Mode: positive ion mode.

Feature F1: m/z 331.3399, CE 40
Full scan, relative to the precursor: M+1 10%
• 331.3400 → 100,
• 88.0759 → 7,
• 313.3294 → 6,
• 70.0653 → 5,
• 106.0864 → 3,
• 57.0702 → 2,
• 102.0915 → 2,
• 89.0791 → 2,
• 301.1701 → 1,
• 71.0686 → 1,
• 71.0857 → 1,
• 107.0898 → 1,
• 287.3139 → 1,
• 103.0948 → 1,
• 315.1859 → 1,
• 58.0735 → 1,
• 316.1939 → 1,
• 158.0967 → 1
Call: Ion formula C20H44NO2+; adduct and structure open. What was isolated is the M+1 isotope of that ion. Estimated probability 0.97. Retention 8.6 min.

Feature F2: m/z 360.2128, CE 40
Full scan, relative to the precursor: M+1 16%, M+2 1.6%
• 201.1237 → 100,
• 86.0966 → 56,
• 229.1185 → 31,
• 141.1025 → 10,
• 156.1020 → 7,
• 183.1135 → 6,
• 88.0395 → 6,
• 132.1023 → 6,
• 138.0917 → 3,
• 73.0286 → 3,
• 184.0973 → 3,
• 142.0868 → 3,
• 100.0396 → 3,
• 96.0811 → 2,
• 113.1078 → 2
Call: Tentatively Asp-Leu-Ile, CCC(C)C(NC(=O)C(CC(C)C)NC(=O)C(N)CC(=O)O)C(=O)O or a related isomer (C16H29N3O6, [M+H]+). Likely class: Polypeptides. Estimated probability 0.51. Retention 5.2 min.
Peaks:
86.0966: C5H12N+
88.0395: C3H6NO2+
132.1023: C6H14NO2+
141.1025: C7H13N2O+
156.1020: C8H14NO2+
183.1135: C9H15N2O2+
201.1237: C9H17N2O3+
229.1185: C10H17N2O4+
Structure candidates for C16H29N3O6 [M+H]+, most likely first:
Asp-Ile-Ile, CCC(C)C(NC(=O)C(NC(=O)C(N)CC(=O)O)C(C)CC)C(=O)O: 0.11
Asp-Leu-Ile, CCC(C)C(NC(=O)C(CC(C)C)NC(=O)C(N)CC(=O)O)C(=O)O: 0.08
Asp-Leu-Leu, CC(C)CC(NC(=O)C(CC(C)C)NC(=O)C(N)CC(=O)O)C(=O)O: 0.07
Asp-Ile-Leu, CCC(C)C(NC(=O)C(N)CC(=O)O)C(=O)NC(CC(C)C)C(=O)O: 0.07
not listed: 0.67

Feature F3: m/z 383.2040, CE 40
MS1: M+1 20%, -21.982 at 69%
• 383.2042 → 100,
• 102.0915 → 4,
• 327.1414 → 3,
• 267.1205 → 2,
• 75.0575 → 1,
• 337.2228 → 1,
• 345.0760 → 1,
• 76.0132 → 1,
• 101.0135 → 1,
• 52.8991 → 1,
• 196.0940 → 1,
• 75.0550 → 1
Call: Ion formula probably C18H32NaO7+. Retention 8.7 min.

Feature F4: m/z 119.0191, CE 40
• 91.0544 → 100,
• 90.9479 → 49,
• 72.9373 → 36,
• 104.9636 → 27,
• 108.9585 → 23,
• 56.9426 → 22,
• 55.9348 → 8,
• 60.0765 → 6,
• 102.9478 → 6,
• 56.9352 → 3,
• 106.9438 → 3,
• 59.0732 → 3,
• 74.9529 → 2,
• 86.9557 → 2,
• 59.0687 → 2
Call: Reads as inorganic or metal-containing ion. Estimated probability 0.80. The spectrum may be mixed. Retention 6.0 min.

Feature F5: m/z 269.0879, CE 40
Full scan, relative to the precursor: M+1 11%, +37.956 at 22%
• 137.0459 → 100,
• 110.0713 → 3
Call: [M+H]+ of C10H12N4O5; best candidate, uncertain: Inosine, O=c1nc[nH]c2c1ncn2C1OC(CO)C(O)C1O. Likely class: Purine nucleosides. Estimated probability 0.60. Retention 0.8 min.
Peaks:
137.0459: C5H5N4O+
Structure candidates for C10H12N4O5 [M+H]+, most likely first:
Inosine, O=c1nc[nH]c2c1ncn2C1OC(CO)C(O)C1O: 0.60
Allopurinol riboside, OCC1OC(n2ncc3c(O)ncnc32)C(O)C1O: 0.08
not listed: 0.32

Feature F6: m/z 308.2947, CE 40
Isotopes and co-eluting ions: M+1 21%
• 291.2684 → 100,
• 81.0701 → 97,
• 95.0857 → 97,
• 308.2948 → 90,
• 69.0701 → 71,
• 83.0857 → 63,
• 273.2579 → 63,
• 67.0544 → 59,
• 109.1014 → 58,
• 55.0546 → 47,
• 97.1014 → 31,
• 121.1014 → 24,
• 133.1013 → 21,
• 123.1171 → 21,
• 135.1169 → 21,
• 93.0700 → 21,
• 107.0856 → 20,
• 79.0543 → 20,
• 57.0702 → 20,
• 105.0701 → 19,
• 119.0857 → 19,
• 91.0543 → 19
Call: Likely formula C20H37NO ([M+H]+, ion C20H38NO+). Estimated probability 0.87. Retention 9.1 min.
Peaks:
55.0546: C4H7+
57.0702: C4H9+
67.0544: C5H7+
69.0701: C5H9+
79.0543: C6H7+
81.0701: C6H9+
83.0857: C6H11+
91.0543: C7H7+
93.0700: C7H9+
95.0857: C7H11+
97.1014: C7H13+
105.0701: C8H9+
107.0856: C8H11+
109.1014: C8H13+
119.0857: C9H11+
121.1014: C9H13+
123.1171: C9H15+
133.1013: C10H13+
135.1169: C10H15+
273.2579: C20H33+ (loss of H2O + NH3)
291.2684: C20H35O+ (loss of NH3)
308.2948: precursor

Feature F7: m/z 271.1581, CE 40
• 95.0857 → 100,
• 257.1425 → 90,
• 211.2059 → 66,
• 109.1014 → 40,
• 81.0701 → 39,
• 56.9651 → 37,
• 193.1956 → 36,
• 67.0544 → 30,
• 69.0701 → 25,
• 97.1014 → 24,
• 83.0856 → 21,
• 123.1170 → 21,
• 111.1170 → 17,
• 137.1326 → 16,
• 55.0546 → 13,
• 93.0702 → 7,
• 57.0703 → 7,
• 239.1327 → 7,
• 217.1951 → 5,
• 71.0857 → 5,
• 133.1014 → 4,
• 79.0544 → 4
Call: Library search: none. No formula scored well. The spectrum may be mixed. Retention 9.2 min.

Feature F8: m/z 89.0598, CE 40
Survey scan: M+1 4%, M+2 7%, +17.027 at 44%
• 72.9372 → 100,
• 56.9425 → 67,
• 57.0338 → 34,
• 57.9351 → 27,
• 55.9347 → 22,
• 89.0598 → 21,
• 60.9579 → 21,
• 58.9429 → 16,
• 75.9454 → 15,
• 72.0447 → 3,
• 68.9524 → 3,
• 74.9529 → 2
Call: Reads as inorganic or metal-containing ion. Estimated probability 0.80. Retention 5.6 min.

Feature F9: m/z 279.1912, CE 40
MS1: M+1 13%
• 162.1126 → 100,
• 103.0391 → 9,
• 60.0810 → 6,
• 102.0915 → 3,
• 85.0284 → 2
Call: Ion formula probably C12H27N2O5+. This ion alone may not settle the call. Estimated probability 0.61. Retention 0.7 min.
Peaks:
60.0810: C3H10N+
103.0391: C4H7O3+
162.1126: C7H16NO3+

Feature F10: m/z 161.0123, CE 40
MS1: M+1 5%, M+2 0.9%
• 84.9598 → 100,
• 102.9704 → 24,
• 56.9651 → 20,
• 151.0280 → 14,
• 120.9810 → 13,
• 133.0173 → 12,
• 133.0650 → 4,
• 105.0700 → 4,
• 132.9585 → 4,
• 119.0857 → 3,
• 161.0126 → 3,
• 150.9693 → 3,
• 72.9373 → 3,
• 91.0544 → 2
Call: Reads as calcium adduct ion (CaC4H9O4+). Estimated probability 0.79. Retention 6.7 min.

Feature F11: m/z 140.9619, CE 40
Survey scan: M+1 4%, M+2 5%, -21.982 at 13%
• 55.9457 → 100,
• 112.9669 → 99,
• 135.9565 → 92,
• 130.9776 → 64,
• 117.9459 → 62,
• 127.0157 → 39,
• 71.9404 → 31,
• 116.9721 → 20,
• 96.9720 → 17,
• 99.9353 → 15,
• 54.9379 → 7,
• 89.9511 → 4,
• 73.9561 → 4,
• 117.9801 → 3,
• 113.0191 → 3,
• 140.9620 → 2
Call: Reads as inorganic or metal-containing ion. Estimated probability 0.80. Retention 9.0 min.

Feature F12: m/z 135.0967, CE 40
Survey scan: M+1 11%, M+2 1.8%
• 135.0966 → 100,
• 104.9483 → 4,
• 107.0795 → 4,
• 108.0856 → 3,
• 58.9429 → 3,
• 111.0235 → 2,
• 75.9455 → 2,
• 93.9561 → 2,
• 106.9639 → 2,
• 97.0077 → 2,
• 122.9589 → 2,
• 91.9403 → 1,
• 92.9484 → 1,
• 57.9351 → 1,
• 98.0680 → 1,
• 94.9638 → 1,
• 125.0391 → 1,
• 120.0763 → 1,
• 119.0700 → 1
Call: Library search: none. No formula scored well. Neutral losses: HCN to 108.0856. Retention 3.2 min.

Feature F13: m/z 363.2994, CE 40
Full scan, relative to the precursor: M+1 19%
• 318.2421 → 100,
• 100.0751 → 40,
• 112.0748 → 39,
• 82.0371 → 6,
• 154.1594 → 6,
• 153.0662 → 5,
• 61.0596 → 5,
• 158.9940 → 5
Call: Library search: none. No formula scored well. Neutral losses: C2H7N to 318.2421. Retention 8.1 min.

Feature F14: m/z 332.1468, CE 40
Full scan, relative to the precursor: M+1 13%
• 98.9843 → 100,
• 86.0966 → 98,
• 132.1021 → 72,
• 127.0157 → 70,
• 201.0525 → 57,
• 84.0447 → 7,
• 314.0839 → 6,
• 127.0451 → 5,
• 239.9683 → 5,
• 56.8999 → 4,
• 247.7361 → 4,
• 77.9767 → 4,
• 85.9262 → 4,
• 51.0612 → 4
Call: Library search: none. Tentative formulas, best first: C11H27NO8P+ 0.38; C16H23NNaO5+ 0.14. Retention 1.5 min.

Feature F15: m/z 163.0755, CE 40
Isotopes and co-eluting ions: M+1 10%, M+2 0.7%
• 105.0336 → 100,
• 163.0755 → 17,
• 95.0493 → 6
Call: Likely formula C10H10O2 ([M+H]+, ion C10H11O2+). Estimated probability 0.72. Retention 6.7 min.
Peaks:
95.0493: C6H7O+ (loss of C4H4O)
105.0336: C7H5O+ (loss of C3H6O)
163.0755: precursor
Structure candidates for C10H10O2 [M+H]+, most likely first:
Allyl benzoate, C=CCOC(=O)c1ccccc1: 0.17
Benzoylacetone, CC(=O)CC(=O)c1ccccc1: 0.17
1-(7-methoxycyclohepta-1,3,4,6-tetraen-1-yl)ethanone, COC1=CC=C=CC=C1C(C)=O: 0.13
not listed: 0.53

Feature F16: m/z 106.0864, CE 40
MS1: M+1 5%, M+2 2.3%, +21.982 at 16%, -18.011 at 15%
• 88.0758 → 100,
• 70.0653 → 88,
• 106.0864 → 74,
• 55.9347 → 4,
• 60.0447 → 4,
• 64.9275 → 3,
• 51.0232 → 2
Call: [M+H]+ of C4H11NO2; probably Diethanolamine, OCCNCCO or a near isomer. Likely class: Organonitrogen compounds. Estimated probability 0.83. Retention 7.8 min.
Peaks:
70.0653: C4H8N+ (loss of 2 H2O)
88.0758: C4H10NO+ (loss of H2O)
106.0864: precursor
Structure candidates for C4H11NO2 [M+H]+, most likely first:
Diethanolamine, OCCNCCO: 0.44
not listed: 0.56

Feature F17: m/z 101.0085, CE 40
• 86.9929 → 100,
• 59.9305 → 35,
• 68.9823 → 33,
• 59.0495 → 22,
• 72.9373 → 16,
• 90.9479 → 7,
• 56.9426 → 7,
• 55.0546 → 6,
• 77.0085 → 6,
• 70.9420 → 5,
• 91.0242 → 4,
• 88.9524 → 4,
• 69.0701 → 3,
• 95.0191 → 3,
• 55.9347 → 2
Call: Reads as magnesium adduct ion (MgC2H5O3+). Estimated probability 0.97. The spectrum may be mixed. Retention 6.5 min.

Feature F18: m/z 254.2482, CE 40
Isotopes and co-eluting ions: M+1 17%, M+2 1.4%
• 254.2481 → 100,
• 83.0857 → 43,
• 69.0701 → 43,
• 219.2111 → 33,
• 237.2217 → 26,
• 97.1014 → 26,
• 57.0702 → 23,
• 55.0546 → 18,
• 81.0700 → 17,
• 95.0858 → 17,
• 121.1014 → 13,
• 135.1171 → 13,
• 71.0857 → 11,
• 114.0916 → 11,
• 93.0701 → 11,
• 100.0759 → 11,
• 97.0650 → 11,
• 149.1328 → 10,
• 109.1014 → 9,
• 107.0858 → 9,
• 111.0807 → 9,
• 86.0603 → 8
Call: Likely formula C16H31NO ([M+H]+, ion C16H32NO+). Likely class: Fatty Acyls. Estimated probability 0.75. Retention 9.3 min.
Peaks:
55.0546: C4H7+
57.0702: C4H9+
69.0701: C5H9+
71.0857: C5H11+
81.0700: C6H9+
83.0857: C6H11+
86.0603: C4H8NO+
93.0701: C7H9+
95.0858: C7H11+
97.0650: C6H9O+
97.1014: C7H13+
100.0759: C5H10NO+
107.0858: C8H11+
109.1014: C8H13+
111.0807: C7H11O+
114.0916: C6H12NO+
121.1014: C9H13+
135.1171: C10H15+
219.2111: C16H27+ (loss of H2O + NH3)
237.2217: C16H29O+ (loss of NH3)
254.2481: precursor

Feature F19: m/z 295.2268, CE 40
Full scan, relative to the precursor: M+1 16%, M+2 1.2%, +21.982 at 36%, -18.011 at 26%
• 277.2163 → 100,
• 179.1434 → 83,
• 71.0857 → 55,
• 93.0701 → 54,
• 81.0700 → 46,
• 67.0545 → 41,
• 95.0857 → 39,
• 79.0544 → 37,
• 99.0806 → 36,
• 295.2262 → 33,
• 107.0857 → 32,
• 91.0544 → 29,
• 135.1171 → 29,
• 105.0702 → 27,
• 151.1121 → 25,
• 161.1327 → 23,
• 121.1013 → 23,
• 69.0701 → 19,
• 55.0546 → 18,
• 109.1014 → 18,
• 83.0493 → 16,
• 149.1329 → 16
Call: Tentatively the lipid FA 18:3;O (C18H30O3, [M+H]+). Estimated probability 0.54. Retention 8.8 min.
Peaks:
55.0546: C4H7+
67.0545: C5H7+
69.0701: C5H9+
71.0857: C5H11+
79.0544: C6H7+
81.0700: C6H9+
83.0493: C5H7O+
91.0544: C7H7+
93.0701: C7H9+
95.0857: C7H11+
99.0806: C6H11O+
105.0702: C8H9+
107.0857: C8H11+
109.1014: C8H13+
121.1013: C9H13+
135.1171: C10H15+
149.1329: C11H17+
151.1121: C10H15O+
161.1327: C12H17+
179.1434: C12H19O+
277.2163: C18H29O2+ (loss of H2O)
295.2262: precursor

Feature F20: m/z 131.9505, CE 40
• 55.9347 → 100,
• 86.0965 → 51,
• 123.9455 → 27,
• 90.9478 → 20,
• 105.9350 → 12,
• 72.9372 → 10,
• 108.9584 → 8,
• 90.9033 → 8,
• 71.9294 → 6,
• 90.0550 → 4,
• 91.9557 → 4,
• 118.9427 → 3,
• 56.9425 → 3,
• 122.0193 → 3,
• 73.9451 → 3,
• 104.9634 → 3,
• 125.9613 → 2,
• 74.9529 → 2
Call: Reads as inorganic or metal-containing ion. Estimated probability 0.80. The spectrum may be mixed. Retention 2.0 min.

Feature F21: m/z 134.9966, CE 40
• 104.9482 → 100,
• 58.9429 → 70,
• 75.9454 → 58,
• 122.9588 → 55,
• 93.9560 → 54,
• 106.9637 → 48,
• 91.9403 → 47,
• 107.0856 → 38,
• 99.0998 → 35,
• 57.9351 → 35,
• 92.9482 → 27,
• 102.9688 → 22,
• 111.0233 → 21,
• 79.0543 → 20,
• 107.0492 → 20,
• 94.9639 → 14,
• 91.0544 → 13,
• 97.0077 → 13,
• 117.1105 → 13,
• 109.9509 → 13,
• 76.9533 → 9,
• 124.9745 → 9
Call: Reads as inorganic or metal-containing ion. Estimated probability 0.80. The spectrum may be mixed. Retention 8.0 min.

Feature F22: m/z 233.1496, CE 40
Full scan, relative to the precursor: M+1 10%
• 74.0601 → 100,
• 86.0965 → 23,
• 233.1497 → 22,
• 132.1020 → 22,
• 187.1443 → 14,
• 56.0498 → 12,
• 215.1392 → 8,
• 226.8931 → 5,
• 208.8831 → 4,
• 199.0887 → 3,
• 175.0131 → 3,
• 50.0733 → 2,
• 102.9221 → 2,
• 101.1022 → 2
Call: Likely formula C10H20N2O4 ([M+H]+, ion C10H21N2O4+). Likely class: Carboxylic acids and derivatives. Estimated probability 0.98. Retention 3.0 min.
Peaks:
56.0498: C3H6N+
74.0601: C3H8NO+
86.0965: C5H12N+
132.1020: C6H14NO2+
187.1443: C9H19N2O2+ (loss of CH2O2)
215.1392: C10H19N2O3+ (loss of H2O)
233.1497: precursor
Structure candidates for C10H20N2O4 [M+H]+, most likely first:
Threonylleucine, CC(C)CC(NC(=O)C(N)C(C)O)C(=O)O: 0.30
Thr-Ile, CCC(C)C(NC(=O)C(N)C(C)O)C(=O)O: 0.10
not listed: 0.60

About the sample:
Sample origin: Mus musculus
Acquired on: Thermo Q Exactive HF hybrid Orbitrap
Time: 2 days
Genotype: wild type
Method: positive mode, BEH C18
Material: brown adipose tissue
Treatment: cold exposure 4 C
Study: Paracrine stimulation of brown adipose tissue vascularization by adipocyte O-GlcNAc signaling
